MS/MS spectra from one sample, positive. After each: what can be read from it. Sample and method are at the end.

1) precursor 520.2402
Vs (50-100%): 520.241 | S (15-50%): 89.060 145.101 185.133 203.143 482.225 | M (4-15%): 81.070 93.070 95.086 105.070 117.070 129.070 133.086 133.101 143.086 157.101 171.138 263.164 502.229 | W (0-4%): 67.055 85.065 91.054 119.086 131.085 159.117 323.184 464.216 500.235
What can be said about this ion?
Tentative formulas, best first: C23H38NO12+ (97% of fragment height). Under C23H38NO12+: fragments: 502.229 C23H36NO11+, 482.225 C20H36NO12+, 323.184 C18H27O5+, 263.164 C16H23O3+, 203.143 C14H19O+, 185.133 C14H17+, 171.138 C10H19O2+, 159.117 C12H15+, 157.101 C12H13+, 145.101 C11H13+, 143.086 C11H11+, 131.085 C10H11+, 129.070 C10H9+, 119.086 C9H11+, 117.070 C9H9+, 105.070 C8H9+, 95.086 C7H11+, 93.070 C7H9+, 91.054 C7H7+, 89.060 C4H9O2+, 85.065 C5H9O+, 81.070 C6H9+, 67.055 C5H7+. Neutral losses: H2O to 502.229. Observed at 289 s.

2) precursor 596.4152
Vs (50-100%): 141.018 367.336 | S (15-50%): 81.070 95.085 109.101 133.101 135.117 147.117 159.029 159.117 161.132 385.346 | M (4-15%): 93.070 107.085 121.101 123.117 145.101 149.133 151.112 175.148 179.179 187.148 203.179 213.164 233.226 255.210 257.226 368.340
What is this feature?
C33H58NO8+; most likely C33H54O8 as [M+NH4]+. No structure assigned. Observed at 372 s.
Annotated peaks: 81.070 C6H9+; 93.070 C7H9+; 95.085 C7H11+; 107.085 C8H11+; 109.101 C8H13+; 121.101 C9H13+; 123.117 C9H15+; 135.117 C10H15+; 141.018 C6H5O4+; 145.101 C11H13+; 147.117 C11H15+; 149.133 C11H17+; 151.112 C10H15O+; 159.029 C6H7O5+; 159.117 C12H15+; 161.132 C12H17+; 175.148 C13H19+; 179.179 C13H23+; 187.148 C14H19+; 203.179 C15H23+; 213.164 C16H21+; 233.226 C17H29+; 255.210 C19H27+; 257.226 C19H29+; 367.336 C27H43+; 385.346 C27H45O+

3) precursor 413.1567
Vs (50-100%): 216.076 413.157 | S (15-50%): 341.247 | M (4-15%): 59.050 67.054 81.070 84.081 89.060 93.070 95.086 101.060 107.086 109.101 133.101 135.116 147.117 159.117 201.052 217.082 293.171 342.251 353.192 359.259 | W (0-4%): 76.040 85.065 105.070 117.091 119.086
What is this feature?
C21H26NaO7+; most likely C21H26O7 as [M+Na]+. No structure assigned. Observed at 273 s.
Annotated peaks: 59.050 C3H7O+; 67.054 C5H7+; 81.070 C6H9+; 85.065 C5H9O+; 89.060 C4H9O2+; 93.070 C7H9+; 95.086 C7H11+; 101.060 C5H9O2+; 105.070 C8H9+; 107.086 C8H11+; 109.101 C8H13+; 117.091 C6H13O2+; 119.086 C9H11+; 135.116 C10H15+; 147.117 C11H15+; 159.117 C12H15+; 201.052 C10H10NaO3+; 216.076 C11H13NaO3+•; 413.157 C21H26NaO7+ (precursor)

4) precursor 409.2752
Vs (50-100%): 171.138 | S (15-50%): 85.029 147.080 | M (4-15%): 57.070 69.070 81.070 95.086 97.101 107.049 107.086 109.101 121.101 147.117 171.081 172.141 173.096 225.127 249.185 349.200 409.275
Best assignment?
Tentative formulas, best first: C27H37O3+ (92% of fragment height). Fragments with one fitting formula: 171.138 C10H19O2+, 107.086 C8H11+, 107.049 C7H7O+, 97.101 C7H13+, 95.086 C7H11+, 85.029 C4H5O2+, 81.070 C6H9+, 69.070 C5H9+, 57.070 C4H9+. Observed at 308 s.

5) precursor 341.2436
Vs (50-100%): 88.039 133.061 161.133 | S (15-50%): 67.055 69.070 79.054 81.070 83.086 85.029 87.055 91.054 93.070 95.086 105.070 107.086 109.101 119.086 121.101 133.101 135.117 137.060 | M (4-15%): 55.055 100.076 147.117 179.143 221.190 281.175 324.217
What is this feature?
Likely the lipid FA 14:1 amide of asparagine (C18H32N2O4, [M+H]+). Observed at 333 s.
Annotated peaks: 55.055 C4H7+; 67.055 C5H7+; 69.070 C5H9+; 79.054 C6H7+; 81.070 C6H9+; 83.086 C6H11+; 85.029 C4H5O2+; 87.055 C3H7N2O+; 88.039 C3H6NO2+; 91.054 C7H7+; 93.070 C7H9+; 95.086 C7H11+; 100.076 C5H10NO+; 105.070 C8H9+; 107.086 C8H11+; 109.101 C8H13+; 119.086 C9H11+; 121.101 C9H13+; 133.061 C4H9N2O3+; 135.117 C10H15+; 137.060 C8H9O2+; 147.117 C11H15+ loss of C7H18N2O4; 161.133 C12H17+ loss of C6H16N2O4; 179.143 C12H19O+ loss of C6H14N2O3; 221.190 C15H25O+ loss of C3H8N2O3; 281.175 C16H25O4+ loss of C2H8N2; 324.217 C18H30NO4+ loss of NH3

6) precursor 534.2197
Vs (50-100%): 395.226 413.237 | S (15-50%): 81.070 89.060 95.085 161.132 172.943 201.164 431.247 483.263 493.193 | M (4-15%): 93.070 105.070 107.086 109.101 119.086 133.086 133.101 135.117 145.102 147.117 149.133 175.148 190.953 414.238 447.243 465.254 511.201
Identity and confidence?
Tentative formulas, best first: C24H42NO6P2S+ (91% of fragment height). The first would be C24H41NO6P2S as [M+H]+. Under C24H42NO6P2S+: fragments: 493.193 C22H39O6P2S+, 447.243 C22H41O5P2+, 201.164 C15H21+, 175.148 C13H19+, 161.132 C12H17+, 149.133 C11H17+, 147.117 C11H15+, 145.102 C11H13+, 135.117 C10H15+, 119.086 C9H11+, 109.101 C8H13+, 107.086 C8H11+, 105.070 C8H9+, 95.085 C7H11+, 93.070 C7H9+, 81.070 C6H9+. Observed at 300 s.

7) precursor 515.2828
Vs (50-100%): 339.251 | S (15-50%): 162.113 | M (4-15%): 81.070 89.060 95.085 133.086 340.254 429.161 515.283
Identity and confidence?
Ion formula probably C24H44NaO10+. This ion alone may not settle the call. Observed at 304 s.
Annotated peaks: 81.070 C6H9+; 89.060 C4H9O2+; 95.085 C7H11+; 339.251 C18H36NaO4+ loss of C6H8O6; 515.283 C24H44NaO10+ (precursor)

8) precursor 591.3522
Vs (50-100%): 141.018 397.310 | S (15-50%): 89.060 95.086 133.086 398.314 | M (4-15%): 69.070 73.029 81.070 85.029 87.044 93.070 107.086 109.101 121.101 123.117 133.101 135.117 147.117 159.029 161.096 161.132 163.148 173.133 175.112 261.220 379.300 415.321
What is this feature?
C33H51O9+; most likely C33H50O9 as [M+H]+. No structure assigned. Class: Steroids and steroid derivatives. Observed at 325 s.
Annotated peaks: 69.070 C5H9+; 73.029 C3H5O2+; 81.070 C6H9+; 85.029 C4H5O2+; 87.044 C4H7O2+; 93.070 C7H9+; 95.086 C7H11+; 107.086 C8H11+; 109.101 C8H13+; 121.101 C9H13+; 123.117 C9H15+; 135.117 C10H15+; 141.018 C6H5O4+; 147.117 C11H15+; 159.029 C6H7O5+; 161.096 C11H13O+; 161.132 C12H17+; 163.148 C12H19+; 173.133 C13H17+; 175.112 C12H15O+; 261.220 C18H29O+; 379.300 C27H39O+; 397.310 C27H41O2+ loss of C6H10O7; 415.321 C27H43O3+ loss of C6H8O6

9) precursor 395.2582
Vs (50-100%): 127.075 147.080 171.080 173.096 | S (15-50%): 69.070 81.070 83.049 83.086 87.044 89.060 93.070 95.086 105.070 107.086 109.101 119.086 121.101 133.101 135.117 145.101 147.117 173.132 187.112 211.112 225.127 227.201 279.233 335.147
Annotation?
Ion formula probably C26H35O3+. This ion alone may not settle the call. Observed at 267 s.
Annotated peaks: 69.070 C5H9+; 81.070 C6H9+; 83.049 C5H7O+; 83.086 C6H11+; 87.044 C4H7O2+; 93.070 C7H9+; 95.086 C7H11+; 105.070 C8H9+; 107.086 C8H11+; 109.101 C8H13+; 119.086 C9H11+; 121.101 C9H13+; 127.075 C7H11O2+; 135.117 C10H15+; 145.101 C11H13+; 147.080 C10H11O+; 147.117 C11H15+; 171.080 C12H11O+; 173.096 C12H13O+; 173.132 C13H17+; 187.112 C13H15O+; 211.112 C15H15O+ loss of C11H20O2; 225.127 C16H17O+ loss of C10H18O2; 227.201 C14H27O2+ loss of C12H8O; 279.233 C18H31O2+ loss of C8H4O

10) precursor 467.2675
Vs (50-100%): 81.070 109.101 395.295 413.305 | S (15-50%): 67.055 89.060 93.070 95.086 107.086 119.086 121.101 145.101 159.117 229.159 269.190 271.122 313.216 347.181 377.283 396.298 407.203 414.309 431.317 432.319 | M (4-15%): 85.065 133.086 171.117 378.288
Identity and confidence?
Fragments with one fitting formula: 171.117 C13H15+, 159.117 C12H15+, 145.101 C11H13+, 121.101 C9H13+, 119.086 C9H11+, 109.101 C8H13+, 107.086 C8H11+, 95.086 C7H11+, 93.070 C7H9+, 89.060 C4H9O2+, 85.065 C5H9O+, 81.070 C6H9+, 67.055 C5H7+. Commonly read as 89.060 (polyethylene glycol unit), though other structures fit. Observed at 282 s.

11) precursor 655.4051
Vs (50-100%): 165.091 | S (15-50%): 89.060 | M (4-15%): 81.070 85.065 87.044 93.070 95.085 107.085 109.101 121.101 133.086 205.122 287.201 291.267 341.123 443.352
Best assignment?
Ion formula probably C35H59O11+. Observed at 337 s.
Structure candidates for C35H58O11 [M+H]+, most likely first: Cc1c(C)c2c(c(C)c1OC1OC(C(=O)O)C(O)C(O)C1O)CCC(C)(CCCC(C)CCCC(C)(O)CCC(O)C(C)(C)O)O2 (in silico) (0.12); Cc1c(C)c2c(c(C)c1O)CCC(C)(CCCC(C)CCCC(C)(O)CCC(O)C(C)(C)OC1OC(C(=O)O)C(O)C(O)C1O)O2 (in silico) (0.04); something else (0.84)
Annotated peaks: 81.070 C6H9+; 85.065 C5H9O+; 87.044 C4H7O2+; 89.060 C4H9O2+; 93.070 C7H9+; 95.085 C7H11+; 107.085 C8H11+; 109.101 C8H13+; 121.101 C9H13+; 165.091 C10H13O2+; 205.122 C13H17O2+; 287.201 C19H27O2+; 291.267 C20H35O+; 341.123 C16H21O8+; 443.352 C29H47O3+

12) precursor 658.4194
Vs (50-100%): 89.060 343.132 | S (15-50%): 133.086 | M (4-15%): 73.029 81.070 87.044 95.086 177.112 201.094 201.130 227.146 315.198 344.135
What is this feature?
Fragments with one fitting formula: 89.060 C4H9O2+, 87.044 C4H7O2+, 73.029 C3H5O2+. Commonly read as 89.060 (polyethylene glycol unit), though other structures fit. Observed at 316 s.

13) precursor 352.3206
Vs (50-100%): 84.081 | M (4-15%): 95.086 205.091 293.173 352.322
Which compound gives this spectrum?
Ion formula probably C22H42NO2+. Observed at 340 s.
Annotated peaks: 84.081 C5H10N+; 95.086 C7H11+; 352.322 C22H42NO2+ (precursor)

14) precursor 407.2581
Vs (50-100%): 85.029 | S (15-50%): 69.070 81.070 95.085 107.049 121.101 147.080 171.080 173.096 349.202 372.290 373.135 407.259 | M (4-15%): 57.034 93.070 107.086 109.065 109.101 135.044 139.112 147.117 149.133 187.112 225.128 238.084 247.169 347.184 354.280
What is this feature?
Tentative formulas, best first: C27H35O3+ (82% of fragment height). Under C27H35O3+: fragment formulas: 247.169 C16H23O2+, 225.128 C16H17O+, 187.112 C13H15O+, 173.096 C12H13O+, 171.080 C12H11O+, 149.133 C11H17+, 147.117 C11H15+, 147.080 C10H11O+, 139.112 C9H15O+, 135.044 C8H7O2+, 121.101 C9H13+, 109.101 C8H13+, 109.065 C7H9O+, 107.086 C8H11+, 107.049 C7H7O+, 95.085 C7H11+, 93.070 C7H9+, 85.029 C4H5O2+, 81.070 C6H9+, 69.070 C5H9+, 57.034 C3H5O+. Observed at 311 s.

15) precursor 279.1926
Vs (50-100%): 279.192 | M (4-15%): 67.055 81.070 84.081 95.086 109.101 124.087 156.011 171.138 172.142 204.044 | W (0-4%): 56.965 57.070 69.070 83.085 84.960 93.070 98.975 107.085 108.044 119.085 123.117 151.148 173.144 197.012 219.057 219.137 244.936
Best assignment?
Fragments with one fitting formula: 171.138 C10H19O2+, 151.148 C11H19+, 123.117 C9H15+, 109.101 C8H13+, 95.086 C7H11+, 84.081 C5H10N+, 83.085 C6H11+, 81.070 C6H9+, 69.070 C5H9+, 67.055 C5H7+, 57.070 C4H9+. Commonly read as 84.081 (lysine or pipecolate immonium), though other structures fit. Observed at 301 s.

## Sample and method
Sample origin: Homo sapiens
Acquired on: Q Exactive
Study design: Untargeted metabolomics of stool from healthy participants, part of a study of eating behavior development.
Sample metadata: method: C18 RP-UHPLC, Q Exactive, positive mode; clinical group: healthy; extract: ethanol-water (9:1); material: stool
Study: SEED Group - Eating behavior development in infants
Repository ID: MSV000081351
